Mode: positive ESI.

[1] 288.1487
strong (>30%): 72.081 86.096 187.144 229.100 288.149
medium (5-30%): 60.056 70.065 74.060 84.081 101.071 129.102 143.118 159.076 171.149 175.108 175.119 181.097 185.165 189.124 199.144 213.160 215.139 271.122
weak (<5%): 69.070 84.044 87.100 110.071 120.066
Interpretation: Best ion formula, uncertain: C11H22N5O2S+. It comes off at 28 s.
Structure candidates for C11H21N5O2S [M+H]+, most likely first: CSCCC1NC(=O)C(CCCNC(=N)N)NC1=O (in silico): 0.11; not listed: 0.89
Annotated peaks: m/z 69.070 C5H9+; m/z 70.065 C4H8N+; m/z 72.081 C4H10N+; m/z 74.060 C3H8NO+; m/z 84.044 C4H6NO+; m/z 84.081 C5H10N+; m/z 86.096 C5H12N+; m/z 101.071 C4H9N2O+; m/z 110.071 C5H8N3+; m/z 129.102 C6H13N2O+; m/z 143.118 C7H15N2O+; m/z 171.149 C9H19N2O+; m/z 175.119 C6H15N4O2+; m/z 181.097 C9H13N2O2+; m/z 185.165 C10H21N2O+; m/z 187.144 C9H19N2O2+; m/z 199.144 C10H19N2O2+; m/z 229.100 C10H17N2O2S+; m/z 271.122 C11H19N4O2S+; m/z 288.149 C11H22N5O2S+ precursor

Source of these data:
Species: Ruminococcus gnavus
Acquired on: Q Exactive
Preparation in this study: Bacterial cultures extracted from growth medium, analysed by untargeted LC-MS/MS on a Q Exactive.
Treatment: bile acids added
Strain: G025152275 | Mediterraneibacter gnavus ATCC 29149
Time: 72 h
Material: bacterial culture
Data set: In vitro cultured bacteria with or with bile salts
